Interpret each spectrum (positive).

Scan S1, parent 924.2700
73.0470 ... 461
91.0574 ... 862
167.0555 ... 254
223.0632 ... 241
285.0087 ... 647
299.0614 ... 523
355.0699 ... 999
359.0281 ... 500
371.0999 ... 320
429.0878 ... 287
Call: Reads as siloxane background ion. It comes off at 3.8 min.

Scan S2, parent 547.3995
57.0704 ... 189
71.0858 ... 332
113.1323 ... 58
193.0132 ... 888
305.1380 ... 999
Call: Likely formula C33H54O6 ([M+H]+, ion C33H55O6+). Class: Benzene and substituted derivatives. It comes off at 3.8 min.
Annotated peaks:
- 305.1380 C17H21O5+
- 193.0132 C9H5O5+
- 113.1323 C8H17+
- 71.0858 C5H11+
- 57.0704 C4H9+
Possible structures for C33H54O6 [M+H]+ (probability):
- 0.30 Tris(2-ethylhexyl)trimellitate, CCCCC(CC)COC(=O)c1ccc(C(=O)OCC(CC)CCCC)c(C(=O)OCC(CC)CCCC)c1
- 0.12 tris(6-methylheptyl) benzene-1,2,4-tricarboxylate, CC(C)CCCCCOC(=O)c1ccc(C(=O)OCCCCCC(C)C)c(C(=O)OCCCCCC(C)C)c1
- 0.11 trioctyl benzene-1,2,4-tricarboxylate, CCCCCCCCOC(=O)c1ccc(C(=O)OCCCCCCCC)c(C(=O)OCCCCCCCC)c1
- 0.04 tris(2-ethylhexyl) benzene-1,2,3-tricarboxylate, CCCCC(CC)COC(=O)c1cccc(C(=O)OCC(CC)CCCC)c1C(=O)OCC(CC)CCCC
- 0.04 tris(6-methylheptyl) benzene-1,2,3-tricarboxylate, CC(C)CCCCCOC(=O)c1cccc(C(=O)OCCCCCC(C)C)c1C(=O)OCCCCCC(C)C
- 0.39 none of these

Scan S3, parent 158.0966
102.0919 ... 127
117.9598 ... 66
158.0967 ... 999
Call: Reads as inorganic or metal-containing ion. This scan alone may not settle the call. It comes off at 4.0 min.

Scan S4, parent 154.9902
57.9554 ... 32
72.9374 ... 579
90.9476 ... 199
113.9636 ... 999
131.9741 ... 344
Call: Reads as inorganic or metal-containing ion. It comes off at 3.9 min.

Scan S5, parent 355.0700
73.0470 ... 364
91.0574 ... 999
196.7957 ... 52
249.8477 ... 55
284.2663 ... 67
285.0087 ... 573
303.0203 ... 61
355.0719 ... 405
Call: Reads as siloxane background ion. It comes off at 4.1 min.

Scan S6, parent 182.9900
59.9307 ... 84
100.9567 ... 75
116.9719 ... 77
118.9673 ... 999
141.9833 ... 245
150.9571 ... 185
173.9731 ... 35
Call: Reads as inorganic or metal-containing ion. It comes off at 3.8 min.

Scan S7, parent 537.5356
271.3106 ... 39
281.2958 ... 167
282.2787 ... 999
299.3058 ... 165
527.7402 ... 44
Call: Tentatively N-[2-(hexadecanoylamino)ethyl]hexadecanamide, CCCCCCCCCCCCCCCC(=O)NCCNC(=O)CCCCCCCCCCCCCCC or a related isomer (C34H68N2O2, [M+H]+). Class: Fatty Acyls. It comes off at 4.1 min.
Annotated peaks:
- 299.3058 C18H39N2O+
- 282.2787 C18H36NO+
- 281.2958 C18H37N2+
Possible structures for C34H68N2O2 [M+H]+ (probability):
- 0.42 N-[2-(hexadecanoylamino)ethyl]hexadecanamide, CCCCCCCCCCCCCCCC(=O)NCCNC(=O)CCCCCCCCCCCCCCC
- 0.04 2-hexyl-N-[2-(2-hexyldecanoylamino)ethyl]decanamide, CCCCCCCCC(CCCCCC)C(=O)NCCNC(=O)C(CCCCCC)CCCCCCCC
- 0.54 none of these

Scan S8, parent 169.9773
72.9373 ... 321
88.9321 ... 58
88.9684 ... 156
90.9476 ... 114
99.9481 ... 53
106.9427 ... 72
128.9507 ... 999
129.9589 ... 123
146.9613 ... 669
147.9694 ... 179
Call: Reads as inorganic or metal-containing ion. It comes off at 4.2 min.

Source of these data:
Instrument: Q Exactive
Method: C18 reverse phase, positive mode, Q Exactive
Run type: blank
Study: ONR Primary - Stool
